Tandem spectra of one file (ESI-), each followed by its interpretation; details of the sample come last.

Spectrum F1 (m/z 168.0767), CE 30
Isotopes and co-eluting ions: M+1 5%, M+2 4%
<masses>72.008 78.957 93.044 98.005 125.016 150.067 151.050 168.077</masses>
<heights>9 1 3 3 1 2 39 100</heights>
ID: [M-H]- of C7H11N3O2; best candidate, uncertain: 1-Methyl-L-histidine, Cn1cnc(CC(N)C(=O)O)c1. Estimated probability 0.67. RT = 1.7 min.
Annotated peaks: 168.077 C7H10N3O2- (precursor); 151.050 C7H7N2O2- (loss of NH3); 150.067 C7H8N3O- (loss of H2O); 93.044 C5H5N2- (loss of C2H5NO2); 72.008 C2H2NO2- (loss of C5H8N2)
Possible structures for C7H11N3O2 [M-H]- (probability): 0.67 1-Methyl-L-histidine, Cn1cnc(CC(N)C(=O)O)c1; 0.25 3-methylhistidine, Cn1cncc1CC(N)C(=O)O; 0.08 something else

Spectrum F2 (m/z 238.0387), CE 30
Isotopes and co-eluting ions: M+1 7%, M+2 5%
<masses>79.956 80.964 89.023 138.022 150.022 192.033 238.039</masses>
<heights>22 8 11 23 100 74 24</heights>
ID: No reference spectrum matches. Tentative formulas, best first: C7H12NO6S-, score 0.84. Under C7H12NO6S-: fragments: 192.033 C6H10NO4S-, 150.022 C4H8NO3S-, 138.022 C3H8NO3S-, 89.023 C3H5O3-, 80.964 HO3S-. Mass differences fit CH2O2 to 192.033. RT = 1.7 min

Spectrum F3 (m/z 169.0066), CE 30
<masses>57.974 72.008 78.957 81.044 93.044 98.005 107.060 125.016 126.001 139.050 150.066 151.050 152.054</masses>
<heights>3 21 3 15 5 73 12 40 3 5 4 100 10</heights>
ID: Tentative composition C6H5N2O2S-. This scan alone may not settle the call. Estimated probability 0.75. The spectrum may be mixed. RT = 1.8 min.
Annotated peaks: 125.016 C5H5N2S- (loss of CO2); 98.005 C4H4NS- (loss of C2HNO2); 93.044 C5H5N2- (loss of CO2S); 81.044 C4H5N2- (loss of C2O2S); 72.008 C2H2NO2- (loss of C4H3NS)
Possible structures for C6H6N2O2S [M-H]- (probability): 0.16 1,3-thiazepin-4-ylcarbamic acid, O=C(O)NC1=CC=CSC=N1; 0.08 O=C(O)C=Cc1c[nH]c(=S)[nH]1; 0.76 something else

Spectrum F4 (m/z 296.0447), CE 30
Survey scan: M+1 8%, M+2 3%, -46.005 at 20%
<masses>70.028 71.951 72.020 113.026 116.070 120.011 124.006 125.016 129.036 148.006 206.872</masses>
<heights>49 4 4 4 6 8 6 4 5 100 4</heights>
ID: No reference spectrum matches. Tentative formulas, best first: C9H14NO8S-, score 0.08. By mass alone: 116.070 C5H10NO2-, 70.028 C3H4NO-. RT = 1.8 min

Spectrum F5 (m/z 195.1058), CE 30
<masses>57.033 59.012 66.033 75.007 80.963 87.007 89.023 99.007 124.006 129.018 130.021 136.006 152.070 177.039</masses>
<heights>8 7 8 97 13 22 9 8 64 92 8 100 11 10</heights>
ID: Tentative composition C7H16NO5-. The selected precursor is its M+1 isotope peak. RT = 1.8 min

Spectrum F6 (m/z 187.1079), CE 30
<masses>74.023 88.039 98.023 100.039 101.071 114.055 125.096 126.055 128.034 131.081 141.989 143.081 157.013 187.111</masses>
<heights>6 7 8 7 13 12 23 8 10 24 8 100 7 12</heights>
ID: C8H15N2O3-; most likely C8H16N2O3 as [M-H]-. No structure assigned. Estimated probability 0.82. The spectrum may be mixed. RT = 1.8 min.
Annotated peaks: 143.081 C6H11N2O2- (loss of C2H4O); 131.081 C5H11N2O2- (loss of C3H4O); 128.034 C5H6NO3- (loss of C3H9N); 126.055 C6H8NO2- (loss of C2H7NO); 114.055 C5H8NO2- (loss of C3H7NO); 101.071 C4H9N2O- (loss of C4H6O2); 100.039 C4H6NO2- (loss of C4H9NO); 98.023 C4H4NO2- (loss of C4H11NO); 88.039 C3H6NO2- (loss of C5H9NO); 74.023 C2H4NO2-

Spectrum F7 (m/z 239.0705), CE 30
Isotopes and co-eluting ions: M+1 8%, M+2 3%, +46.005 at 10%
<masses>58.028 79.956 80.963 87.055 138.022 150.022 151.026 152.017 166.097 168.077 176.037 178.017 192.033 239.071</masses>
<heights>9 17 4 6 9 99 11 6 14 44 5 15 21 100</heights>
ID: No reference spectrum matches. No formula scored well. By mass alone: 87.055 C3H7N2O-, 58.028 C2H4NO-. RT = 1.8 min

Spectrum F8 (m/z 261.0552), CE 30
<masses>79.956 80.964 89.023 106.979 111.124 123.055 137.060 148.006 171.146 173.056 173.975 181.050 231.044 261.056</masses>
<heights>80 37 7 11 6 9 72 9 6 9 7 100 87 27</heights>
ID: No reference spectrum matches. Tentative formulas, best first: C9H13N2O5S-, score 0.24. Mass differences fit CH2O to 231.044. By mass alone: 89.023 C3H5O3-. The spectrum may be mixed. RT = 1.8 min

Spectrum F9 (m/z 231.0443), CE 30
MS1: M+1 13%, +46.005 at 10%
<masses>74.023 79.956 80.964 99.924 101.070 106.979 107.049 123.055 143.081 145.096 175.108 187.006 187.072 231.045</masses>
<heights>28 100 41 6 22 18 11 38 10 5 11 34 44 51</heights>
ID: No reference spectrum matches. Tentative formulas, best first: C8H11N2O4S-, score 0.42. By mass alone: 101.070 C4H9N2O-, 74.023 C2H4NO2-. RT = 1.8 min

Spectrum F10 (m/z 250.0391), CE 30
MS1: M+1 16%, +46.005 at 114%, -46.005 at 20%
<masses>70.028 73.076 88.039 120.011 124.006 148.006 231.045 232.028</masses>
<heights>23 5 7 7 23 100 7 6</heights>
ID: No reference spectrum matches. Tentative formulas, best first: C8H12NO6S-, score 0.16. By mass alone: 88.039 C3H6NO2-, 70.028 C3H4NO-. RT = 1.8 min

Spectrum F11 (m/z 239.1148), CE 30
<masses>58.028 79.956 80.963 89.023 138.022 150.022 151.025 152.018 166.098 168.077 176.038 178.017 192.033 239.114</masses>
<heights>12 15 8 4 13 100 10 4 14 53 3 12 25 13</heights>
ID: Tentative composition C10H15N4O3-. The spectrum may be mixed. RT = 1.8 min

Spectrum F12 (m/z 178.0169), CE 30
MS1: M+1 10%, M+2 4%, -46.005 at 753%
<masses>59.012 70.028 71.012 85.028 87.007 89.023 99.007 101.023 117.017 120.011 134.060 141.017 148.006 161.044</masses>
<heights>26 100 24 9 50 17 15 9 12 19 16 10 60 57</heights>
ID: Composition C5H8NO4S-; not identified further. This scan alone may not settle the call. Estimated probability 0.97. RT = 1.8 min.
Annotated peaks: 148.006 C4H6NO3S- (loss of CH2O); 120.011 C3H6NO2S- (loss of C2H2O2); 117.017 C4H5O4- (loss of CH3NS); 101.023 C4H5O3- (loss of CH3NOS); 99.007 C4H3O3- (loss of CH5NOS); 89.023 C3H5O3- (loss of C2H3NOS); 87.007 C3H3O3- (loss of C2H5NOS); 85.028 C4H5O2- (loss of CH3NO2S); 71.012 C3H3O2-; 70.028 C3H4NO-; 59.012 C2H3O2-

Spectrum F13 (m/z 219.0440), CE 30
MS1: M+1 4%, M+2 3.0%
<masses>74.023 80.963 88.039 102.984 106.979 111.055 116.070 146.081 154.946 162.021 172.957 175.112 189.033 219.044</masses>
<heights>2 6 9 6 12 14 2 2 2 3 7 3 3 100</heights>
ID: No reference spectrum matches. Tentative formulas, best first: C7H11N2O4S-, score 0.87. If right, neutral C7H12N2O4S, [M-H]-. Under C7H11N2O4S-: main product ions: 189.033 C6H9N2O3S-, 162.021 C5H8NO3S-, 116.070 C5H10NO2-, 111.055 C5H7N2O-, 106.979 C2H3O3S-, 102.984 C3H3O2S-, 88.039 C3H6NO2-, 80.963 HO3S-, 74.023 C2H4NO2-. Mass differences fit CH2O to 189.033. RT = 1.9 min

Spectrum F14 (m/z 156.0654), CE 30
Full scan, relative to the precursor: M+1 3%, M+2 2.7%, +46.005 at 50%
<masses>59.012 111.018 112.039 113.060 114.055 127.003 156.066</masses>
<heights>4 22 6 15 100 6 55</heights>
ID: Tentative composition C7H10NO3-. Estimated probability 0.64. RT = 2.0 min.
Annotated peaks: 156.066 C7H10NO3- (precursor); 114.055 C5H8NO2- (loss of C2H2O); 113.060 C6H9O2- (loss of HNCO); 112.039 C5H6NO2- (loss of C2H4O); 59.012 C2H3O2- (loss of C5H7NO)

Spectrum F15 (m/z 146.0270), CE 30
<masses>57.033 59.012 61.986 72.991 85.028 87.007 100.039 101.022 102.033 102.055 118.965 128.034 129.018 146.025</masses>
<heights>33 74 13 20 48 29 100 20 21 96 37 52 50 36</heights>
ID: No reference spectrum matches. No formula scored well. By mass alone: 59.012 C2H3O2-, 57.033 C3H5O-. The spectrum may be mixed. RT = 2.0 min

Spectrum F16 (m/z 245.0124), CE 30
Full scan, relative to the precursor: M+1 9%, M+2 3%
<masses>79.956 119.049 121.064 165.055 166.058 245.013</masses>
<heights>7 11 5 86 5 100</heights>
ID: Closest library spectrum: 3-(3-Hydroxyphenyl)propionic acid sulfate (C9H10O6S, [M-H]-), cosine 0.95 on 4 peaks; too weak to name it. Tentative formulas, best first: C9H9O6S-, score 0.73. If right, neutral C9H10O6S, [M-H]-. Under C9H9O6S-: fragments: 165.055 C9H9O3-, 121.064 C8H9O-, 119.049 C8H7O-. Mass differences fit SO3 to 165.055. RT = 2.1 min

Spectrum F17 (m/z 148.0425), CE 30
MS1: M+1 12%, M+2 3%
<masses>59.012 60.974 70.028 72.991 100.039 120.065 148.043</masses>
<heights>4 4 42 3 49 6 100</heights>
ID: C5H10NO2S-; most likely C5H11NO2S as [M-H]-. No structure assigned. Estimated probability 0.88. RT = 2.1 min.
Annotated peaks: 148.043 C5H10NO2S- (precursor); 100.039 C4H6NO2- (loss of CH4S); 70.028 C3H4NO- (loss of C2H6OS); 60.974 CHOS- (loss of C4H9NO); 59.012 C2H3O2- (loss of C3H7NS)

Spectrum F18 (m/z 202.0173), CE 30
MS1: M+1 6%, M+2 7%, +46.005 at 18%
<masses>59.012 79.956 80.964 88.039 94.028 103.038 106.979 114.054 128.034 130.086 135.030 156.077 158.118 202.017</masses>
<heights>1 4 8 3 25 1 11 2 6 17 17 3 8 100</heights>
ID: Tentative composition C7H8NO4S-. Estimated probability 0.53. RT = 2.1 min.
Annotated peaks: 202.017 C7H8NO4S- (precursor); 128.034 C5H6NO3- (loss of C2H2OS); 114.054 C5H8NO2- (loss of C2O2S); 106.979 C2H3O3S- (loss of C5H5NO); 94.028 C5H4NO-; 88.039 C3H6NO2-; 80.964 HO3S-; 59.012 C2H3O2-

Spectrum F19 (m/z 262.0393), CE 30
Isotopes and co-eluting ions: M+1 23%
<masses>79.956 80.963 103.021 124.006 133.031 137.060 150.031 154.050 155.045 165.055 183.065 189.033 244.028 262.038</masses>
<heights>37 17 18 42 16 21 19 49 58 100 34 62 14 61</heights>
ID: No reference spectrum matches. No formula scored well. Mass differences fit H2O to 244.028. RT = 2.1 min

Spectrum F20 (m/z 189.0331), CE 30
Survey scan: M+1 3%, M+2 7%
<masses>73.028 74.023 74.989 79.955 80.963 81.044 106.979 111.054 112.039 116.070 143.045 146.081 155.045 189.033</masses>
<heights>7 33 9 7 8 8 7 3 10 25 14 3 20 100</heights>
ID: Tentative composition C6H9N2O3S-. Estimated probability 0.55. RT = 2.1 min.
Annotated peaks: 189.033 C6H9N2O3S- (precursor); 155.045 C6H7N2O3- (loss of H2S); 143.045 C5H7N2O3- (loss of CH2S); 112.039 C5H6NO2- (loss of CH3NOS); 111.054 C5H7N2O- (loss of CH2O2S); 106.979 C2H3O3S- (loss of C4H6N2); 81.044 C4H5N2-; 80.963 HO3S-; 74.989 C2H3OS-; 74.023 C2H4NO2-; 73.028 C3H5O2-

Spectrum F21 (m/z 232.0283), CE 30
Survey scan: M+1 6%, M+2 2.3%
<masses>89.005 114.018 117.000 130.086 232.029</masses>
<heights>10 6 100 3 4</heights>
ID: Tentative composition C8H10NO5S-. Estimated probability 0.71. RT = 2.1 min.
Annotated peaks: 232.029 C8H10NO5S- (precursor); 117.000 C4H5O2S-; 114.018 C4H4NO3-; 89.005 C3H5OS-

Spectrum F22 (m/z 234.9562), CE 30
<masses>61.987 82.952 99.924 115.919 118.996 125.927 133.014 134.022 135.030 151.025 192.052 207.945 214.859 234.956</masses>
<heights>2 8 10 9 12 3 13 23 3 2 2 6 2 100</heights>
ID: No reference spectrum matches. No formula scored well. Mass differences fit HCN to 207.945. RT = 2.1 min

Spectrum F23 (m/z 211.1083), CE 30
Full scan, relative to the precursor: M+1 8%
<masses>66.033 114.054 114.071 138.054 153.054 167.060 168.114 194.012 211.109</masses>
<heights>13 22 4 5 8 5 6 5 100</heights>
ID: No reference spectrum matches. Tentative formulas, best first: C10H15N2O3-, score 0.67. If right, neutral C10H16N2O3, [M-H]-. Under C10H15N2O3-: main product ions: 153.054 C8H9O3-, 138.054 C7H8NO2-, 114.054 C5H8NO2-, 66.033 C4H4N-. RT = 2.1 min

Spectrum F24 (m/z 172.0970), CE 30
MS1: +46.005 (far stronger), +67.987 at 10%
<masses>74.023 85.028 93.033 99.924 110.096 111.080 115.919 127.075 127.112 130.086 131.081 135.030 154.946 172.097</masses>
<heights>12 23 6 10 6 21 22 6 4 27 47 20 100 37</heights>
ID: C8H14NO3-; most likely C8H15NO3 as [M-H]-. No structure assigned. Some main peaks are unassigned, so the spectrum may be mixed. RT = 2.1 min

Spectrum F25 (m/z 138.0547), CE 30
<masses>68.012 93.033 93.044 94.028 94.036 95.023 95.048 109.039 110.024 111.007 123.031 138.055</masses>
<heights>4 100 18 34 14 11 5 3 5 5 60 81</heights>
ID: C7H8NO2-; most likely C7H9NO2 as [M-H]-. No structure assigned. Estimated probability 0.86. The spectrum may be mixed. RT = 2.1 min.
Annotated peaks: 138.055 C7H8NO2- (precursor); 110.024 C5H4NO2- (loss of C2H4); 95.048 C6H7O- (loss of HNCO); 94.028 C5H4NO- (loss of C2H4O); 93.033 C6H5O- (loss of CH3NO)
Possible structures for C7H9NO2 [M-H]- (probability): 0.10 3,4-Dihydroxybenzylamine, NCc1ccc(O)c(O)c1; 0.90 something else

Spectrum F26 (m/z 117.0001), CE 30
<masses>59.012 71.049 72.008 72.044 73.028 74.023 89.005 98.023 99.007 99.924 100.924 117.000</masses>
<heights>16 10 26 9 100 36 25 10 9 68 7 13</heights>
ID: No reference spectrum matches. No formula scored well. By mass alone: 59.012 C2H3O2-. The spectrum may be mixed. RT = 2.2 min

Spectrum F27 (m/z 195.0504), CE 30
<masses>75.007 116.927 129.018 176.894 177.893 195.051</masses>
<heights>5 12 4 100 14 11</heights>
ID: Tentative composition C6H11O7-. The call may need more than this one scan. The spectrum may be mixed. RT = 2.2 min

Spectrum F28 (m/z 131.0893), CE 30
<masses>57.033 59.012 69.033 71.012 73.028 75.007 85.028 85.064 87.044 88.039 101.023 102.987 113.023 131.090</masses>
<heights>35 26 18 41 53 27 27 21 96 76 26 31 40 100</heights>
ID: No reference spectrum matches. No formula scored well. The spectrum may be mixed. RT = 2.2 min

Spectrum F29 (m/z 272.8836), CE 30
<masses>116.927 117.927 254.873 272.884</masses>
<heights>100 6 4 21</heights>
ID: Reads as inorganic or metal-containing ion. Estimated probability 0.80. RT = 2.5 min

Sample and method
Sample origin: Mus musculus
Acquired on: Thermo Q Exactive Orbitrap
Method: negative mode
Strain: C57BL/6
Treatment: unilateral ischemia-reperfusion (UIR)
Time: day 21 after surgery
Material: kidney
Sample: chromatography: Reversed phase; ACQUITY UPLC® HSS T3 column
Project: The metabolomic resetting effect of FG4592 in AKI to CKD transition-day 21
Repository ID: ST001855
